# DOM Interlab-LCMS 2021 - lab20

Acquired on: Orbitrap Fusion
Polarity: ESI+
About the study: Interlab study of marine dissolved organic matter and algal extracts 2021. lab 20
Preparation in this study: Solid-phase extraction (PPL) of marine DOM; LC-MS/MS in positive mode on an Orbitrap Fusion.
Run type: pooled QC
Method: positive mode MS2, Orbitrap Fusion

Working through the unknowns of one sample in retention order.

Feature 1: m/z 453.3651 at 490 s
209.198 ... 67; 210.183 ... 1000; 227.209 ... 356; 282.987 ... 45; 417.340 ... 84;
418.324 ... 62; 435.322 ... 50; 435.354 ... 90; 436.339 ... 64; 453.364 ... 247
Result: Tentative composition C26H49N2O4+.
Peaks:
- 209.198 C13H25N2+
- 210.183 C13H24NO+
- 227.209 C13H27N2O+
- 435.354 C26H47N2O3+ loss of H2O
- 453.364 precursor

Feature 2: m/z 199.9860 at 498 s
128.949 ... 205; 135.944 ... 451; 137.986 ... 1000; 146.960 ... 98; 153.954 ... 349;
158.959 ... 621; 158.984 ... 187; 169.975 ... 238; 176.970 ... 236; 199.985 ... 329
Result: Reads as inorganic or metal-containing ion.

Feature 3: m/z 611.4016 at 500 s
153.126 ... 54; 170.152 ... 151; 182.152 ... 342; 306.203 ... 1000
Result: Possibly a dimer of the ion at 306.203.

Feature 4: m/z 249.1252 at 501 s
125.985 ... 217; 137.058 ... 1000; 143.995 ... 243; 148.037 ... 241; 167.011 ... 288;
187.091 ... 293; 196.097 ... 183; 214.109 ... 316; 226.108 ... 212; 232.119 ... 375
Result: Unassigned.

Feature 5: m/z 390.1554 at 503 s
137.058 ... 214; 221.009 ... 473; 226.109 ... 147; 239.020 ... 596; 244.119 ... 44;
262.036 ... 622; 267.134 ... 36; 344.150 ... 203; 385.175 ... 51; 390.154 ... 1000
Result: Losses from the precursor: CH2O2 to 344.150.

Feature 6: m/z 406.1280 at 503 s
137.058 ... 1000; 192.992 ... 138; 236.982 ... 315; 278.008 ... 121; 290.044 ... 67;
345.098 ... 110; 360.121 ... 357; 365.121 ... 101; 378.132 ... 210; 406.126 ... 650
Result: Losses from the precursor: CO to 378.132, CH2O2 to 360.121.

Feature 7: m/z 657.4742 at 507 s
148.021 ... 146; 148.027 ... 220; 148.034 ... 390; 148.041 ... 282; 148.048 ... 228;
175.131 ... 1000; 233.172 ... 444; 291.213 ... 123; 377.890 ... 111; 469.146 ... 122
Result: Tentative composition C33H69O12+. This ion alone may not settle the call.
Peaks:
- 175.131 C9H19O3+
- 233.172 C12H25O4+
- 291.213 C15H31O5+

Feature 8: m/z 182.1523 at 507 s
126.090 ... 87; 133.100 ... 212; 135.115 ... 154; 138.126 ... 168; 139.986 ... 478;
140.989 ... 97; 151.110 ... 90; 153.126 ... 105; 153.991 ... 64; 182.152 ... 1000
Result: The ion is C11H20NO+.
Peaks:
- 126.090 C7H12NO+ loss of C4H8
- 133.100 C10H13+ loss of CH7NO
- 135.115 C10H15+ loss of CH5NO
- 138.126 C9H16N+ loss of C2H4O
- 151.110 C10H15O+ loss of CH5N
- 153.126 C10H17O+ loss of CH3N
- 182.152 precursor

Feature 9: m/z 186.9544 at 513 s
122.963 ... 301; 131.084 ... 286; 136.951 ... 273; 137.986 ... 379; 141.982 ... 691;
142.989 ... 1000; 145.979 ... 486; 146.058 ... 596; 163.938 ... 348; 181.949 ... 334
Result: Reads as inorganic or metal-containing ion.

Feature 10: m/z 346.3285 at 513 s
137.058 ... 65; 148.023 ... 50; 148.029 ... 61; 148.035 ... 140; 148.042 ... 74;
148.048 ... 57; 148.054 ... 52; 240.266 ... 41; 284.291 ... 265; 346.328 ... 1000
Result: Tentative composition C20H44NO3+.

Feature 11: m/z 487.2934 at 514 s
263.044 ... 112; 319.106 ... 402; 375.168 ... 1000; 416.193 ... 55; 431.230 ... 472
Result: Tentatively CC(C)(C)c1cc2c(c(C(C)(C)C)c1)OP(=O)(O)Oc1c(cc(C(C)(C)C)cc1C(C)(C)C)C2 (C29H43O4P, [M+H]+). Class: Organic phosphoric acids and derivatives.
Candidates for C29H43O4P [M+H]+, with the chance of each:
- CC(C)(C)c1cc2c(c(C(C)(C)C)c1)OP(=O)(O)Oc1c(cc(C(C)(C)C)cc1C(C)(C)C)C2, p=53%
- CC(C)(C)c1ccc2c(C(C)(C)C)c1Cc1c(C(C)(C)C)ccc(c1C(C)(C)C)OP(=O)(O)O2, p=4%
- COP1(=O)Oc2c(cc(C(C)(C)C)cc2C(C)(C)C)-c2cc(C(C)(C)C)cc(C(C)(C)C)c2O1, p=4%
- CC(C)(C)c1cc2c(c(C(C)(C)C)c1)Cc1c(cc(C(C)(C)C)cc1C(C)(C)C)OP(=O)(O)O2, p=4%
- something else, p=35%
Peaks:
- 263.044 C13H12O4P+
- 319.106 C17H20O4P+ loss of C12H24
- 375.168 C21H28O4P+ loss of C8H16
- 431.230 C25H36O4P+ loss of C4H8

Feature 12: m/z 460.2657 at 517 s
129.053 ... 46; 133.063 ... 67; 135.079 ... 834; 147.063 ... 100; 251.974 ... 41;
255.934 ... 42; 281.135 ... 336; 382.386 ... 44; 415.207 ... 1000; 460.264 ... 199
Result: Tentative formulas, best first: C26H38NO6+, score 0.42. Losses from the precursor: C2H7N to 415.207.

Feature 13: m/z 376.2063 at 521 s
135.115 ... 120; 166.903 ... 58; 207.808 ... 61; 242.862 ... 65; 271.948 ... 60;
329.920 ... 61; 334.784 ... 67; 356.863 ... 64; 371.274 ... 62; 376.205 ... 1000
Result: Tentative composition C19H31NNaO5+. This ion alone may not settle the call.

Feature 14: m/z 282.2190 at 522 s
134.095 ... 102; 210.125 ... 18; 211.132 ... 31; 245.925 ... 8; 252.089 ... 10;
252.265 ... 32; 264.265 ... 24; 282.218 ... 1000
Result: C20H28N+; most likely C20H27N as [M+H]+. No structure assigned.
Peaks:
- 134.095 C9H12N+ loss of C11H16
- 210.125 C15H16N+ loss of C5H12
- 282.218 precursor

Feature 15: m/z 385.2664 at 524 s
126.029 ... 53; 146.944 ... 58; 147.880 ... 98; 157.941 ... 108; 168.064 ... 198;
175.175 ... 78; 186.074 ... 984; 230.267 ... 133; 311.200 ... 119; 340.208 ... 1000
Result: Tentative formulas, best first: C20H37N2O5+, score 0.41. Losses from the precursor: C2H7N to 340.208.

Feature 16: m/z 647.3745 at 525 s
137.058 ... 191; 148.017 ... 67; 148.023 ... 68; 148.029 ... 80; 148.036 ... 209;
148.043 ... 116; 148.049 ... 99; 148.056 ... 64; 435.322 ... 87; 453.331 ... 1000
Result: C36H55O10+; most likely C36H54O10 as [M+H]+. No structure assigned.
Candidates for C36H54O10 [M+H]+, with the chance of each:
- CC1(C(=O)O)CCC2(C)CCC3(C)C(=CC(=O)C4C5(C)CCC(OC6OC(C(=O)O)C(O)C(O)C6O)C(C)(C)C5CCC43C)C2C1, p=13%
- something else, p=87%
Peaks:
- 137.058 C8H9O2+
- 435.322 C30H43O2+
- 453.331 C30H45O3+ loss of C6H10O7

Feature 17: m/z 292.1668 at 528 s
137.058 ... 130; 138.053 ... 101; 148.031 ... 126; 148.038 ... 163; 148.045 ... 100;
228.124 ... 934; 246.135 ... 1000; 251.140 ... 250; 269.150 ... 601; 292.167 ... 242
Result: No confident match or formula.

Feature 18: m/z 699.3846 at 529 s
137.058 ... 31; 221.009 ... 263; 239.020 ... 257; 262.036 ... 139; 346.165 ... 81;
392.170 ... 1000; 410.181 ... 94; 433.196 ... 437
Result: Tentative formulas, best first: C41H52FN4O5+, score 0.59. Top candidate: [M+H]+ of C41H51FN4O5.

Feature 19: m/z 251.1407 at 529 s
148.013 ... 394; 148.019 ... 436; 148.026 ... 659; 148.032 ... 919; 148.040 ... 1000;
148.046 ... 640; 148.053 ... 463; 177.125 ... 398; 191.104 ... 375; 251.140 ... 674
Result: Unknown.

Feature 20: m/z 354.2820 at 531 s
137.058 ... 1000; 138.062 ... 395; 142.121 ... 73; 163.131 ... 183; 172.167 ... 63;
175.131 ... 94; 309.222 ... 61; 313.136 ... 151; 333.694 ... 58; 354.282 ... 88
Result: Not annotated.

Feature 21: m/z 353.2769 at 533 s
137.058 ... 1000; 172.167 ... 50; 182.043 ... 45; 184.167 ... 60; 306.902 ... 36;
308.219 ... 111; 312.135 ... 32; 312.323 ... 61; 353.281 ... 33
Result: Tentative formulas, best first: C20H37N2O3+, score 0.69. Top candidate: [M+H]+ of C20H36N2O3. Assuming C20H37N2O3+: assigned ions: 308.219 C18H30NO3+, 184.167 C11H22NO+, 172.167 C10H22NO+, 137.058 C8H9O2+. Losses from the precursor: C2H7N to 308.219.

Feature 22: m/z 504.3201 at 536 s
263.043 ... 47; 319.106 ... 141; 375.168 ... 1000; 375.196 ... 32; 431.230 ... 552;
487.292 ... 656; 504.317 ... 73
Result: Tentatively CC(C)(C)c1cc2c(c(C(C)(C)C)c1)OP(=O)(O)Oc1c(cc(C(C)(C)C)cc1C(C)(C)C)C2 (C29H43O4P, [M+NH4]+).
Candidates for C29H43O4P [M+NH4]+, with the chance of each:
- CC(C)(C)c1cc2c(c(C(C)(C)C)c1)OP(=O)(O)Oc1c(cc(C(C)(C)C)cc1C(C)(C)C)C2, p=62%
- something else, p=38%
Peaks:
- 263.043 C13H12O4P+
- 319.106 C17H20O4P+ loss of C12H27N
- 375.168 C21H28O4P+ loss of C8H19N
- 431.230 C25H36O4P+ loss of C4H11N
- 487.292 C29H44O4P+ loss of NH3
- 504.317 precursor

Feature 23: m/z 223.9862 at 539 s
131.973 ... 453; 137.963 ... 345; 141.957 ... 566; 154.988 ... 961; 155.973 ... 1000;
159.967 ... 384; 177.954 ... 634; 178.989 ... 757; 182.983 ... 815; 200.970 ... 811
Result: Reads as inorganic or metal-containing ion.

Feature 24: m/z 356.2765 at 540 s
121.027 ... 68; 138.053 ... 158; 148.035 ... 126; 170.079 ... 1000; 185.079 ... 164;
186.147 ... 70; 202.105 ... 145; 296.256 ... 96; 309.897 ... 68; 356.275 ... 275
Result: Tentative composition C20H38NO4+.
Peaks:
- 121.027 C7H5O2+
- 138.053 C7H8NO2+
- 170.079 C8H12NO3+ loss of C12H26O
- 185.079 C9H13O4+ loss of C11H25N
- 186.147 C10H20NO2+ loss of C10H18O2
- 202.105 C9H16NO4+ loss of C11H22
- 296.256 C18H34NO2+ loss of C2H4O2
- 356.275 precursor

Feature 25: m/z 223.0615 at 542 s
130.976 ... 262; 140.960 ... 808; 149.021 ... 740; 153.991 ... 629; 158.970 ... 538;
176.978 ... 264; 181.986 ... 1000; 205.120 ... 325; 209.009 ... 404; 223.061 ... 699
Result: Unknown.

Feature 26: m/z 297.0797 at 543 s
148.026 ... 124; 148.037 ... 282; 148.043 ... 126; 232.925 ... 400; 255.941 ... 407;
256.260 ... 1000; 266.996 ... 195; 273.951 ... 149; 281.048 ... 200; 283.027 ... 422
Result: Unassigned.

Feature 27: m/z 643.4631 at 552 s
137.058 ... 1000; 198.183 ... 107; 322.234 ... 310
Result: Tentative formulas, best first: C38H63N2O6+, score 0.14.

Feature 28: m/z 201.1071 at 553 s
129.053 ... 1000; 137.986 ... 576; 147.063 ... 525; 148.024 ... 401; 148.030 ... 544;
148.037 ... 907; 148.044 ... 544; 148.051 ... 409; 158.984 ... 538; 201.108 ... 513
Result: Unassigned.

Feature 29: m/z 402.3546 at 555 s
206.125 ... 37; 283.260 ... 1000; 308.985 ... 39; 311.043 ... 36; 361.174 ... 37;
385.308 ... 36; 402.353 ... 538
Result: Tentative formulas, best first: C23H48NO4+, score 0.55.

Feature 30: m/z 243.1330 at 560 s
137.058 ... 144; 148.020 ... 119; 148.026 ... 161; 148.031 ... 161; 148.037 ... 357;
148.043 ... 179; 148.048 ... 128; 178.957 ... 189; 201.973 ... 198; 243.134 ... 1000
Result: Not annotated.

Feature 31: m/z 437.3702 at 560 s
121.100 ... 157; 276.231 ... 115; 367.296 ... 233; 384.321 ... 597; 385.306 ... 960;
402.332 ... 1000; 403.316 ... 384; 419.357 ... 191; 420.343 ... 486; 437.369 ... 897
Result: Tentative formulas, best first: C26H49N2O3+, score 0.88. Top candidate: [M+H]+ of C26H48N2O3. Assuming C26H49N2O3+: peaks explained: 420.343 C26H46NO3+, 419.357 C26H47N2O2+, 402.332 C26H44NO2+, 384.321 C26H42NO+, 121.100 C9H13+. Losses from the precursor: NH3 to 420.343, H2O + NH3 to 402.332.

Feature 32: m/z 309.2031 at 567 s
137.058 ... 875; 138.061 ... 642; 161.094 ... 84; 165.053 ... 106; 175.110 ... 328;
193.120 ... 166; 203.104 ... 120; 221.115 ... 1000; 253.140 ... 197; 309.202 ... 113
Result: C18H29O4+; most likely C18H28O4 as [M+H]+. No structure assigned.
Peaks:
- 137.058 C8H9O2+ loss of C10H20O2
- 161.094 C11H13O+ loss of C7H16O3
- 165.053 C9H9O3+ loss of C9H20O
- 175.110 C12H15O+ loss of C6H14O3
- 193.120 C12H17O2+ loss of C6H12O2
- 221.115 C13H17O3+ loss of C5H12O
- 253.140 C14H21O4+ loss of C4H8
- 309.202 precursor

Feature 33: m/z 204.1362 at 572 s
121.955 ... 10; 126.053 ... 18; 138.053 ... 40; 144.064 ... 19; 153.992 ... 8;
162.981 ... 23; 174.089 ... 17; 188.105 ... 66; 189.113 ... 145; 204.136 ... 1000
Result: C13H18NO+; most likely C13H17NO as [M+H]+. No structure assigned.
Peaks:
- 174.089 C11H12NO+ loss of C2H6
- 188.105 C12H14NO+ loss of CH4
- 189.113 C12H15NO+•
- 204.136 precursor

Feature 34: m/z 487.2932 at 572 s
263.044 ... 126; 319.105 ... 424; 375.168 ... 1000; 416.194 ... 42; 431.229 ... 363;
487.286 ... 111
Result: Tentatively CC(C)(C)c1cc2c(c(C(C)(C)C)c1)OP(=O)(O)Oc1c(cc(C(C)(C)C)cc1C(C)(C)C)C2 (C29H43O4P, [M+H]+). Class: Organic phosphoric acids and derivatives.
Candidates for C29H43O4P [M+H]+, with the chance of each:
- CC(C)(C)c1cc2c(c(C(C)(C)C)c1)OP(=O)(O)Oc1c(cc(C(C)(C)C)cc1C(C)(C)C)C2, p=52%
- CC(C)(C)c1ccc2c(C(C)(C)C)c1Cc1c(C(C)(C)C)ccc(c1C(C)(C)C)OP(=O)(O)O2, p=4%
- COP1(=O)Oc2c(cc(C(C)(C)C)cc2C(C)(C)C)-c2cc(C(C)(C)C)cc(C(C)(C)C)c2O1, p=4%
- CC(C)(C)c1cc2c(c(C(C)(C)C)c1)Cc1c(cc(C(C)(C)C)cc1C(C)(C)C)OP(=O)(O)O2, p=4%
- something else, p=36%
Peaks:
- 263.044 C13H12O4P+
- 319.105 C17H20O4P+ loss of C12H24
- 375.168 C21H28O4P+ loss of C8H16
- 431.229 C25H36O4P+ loss of C4H8
- 487.286 precursor
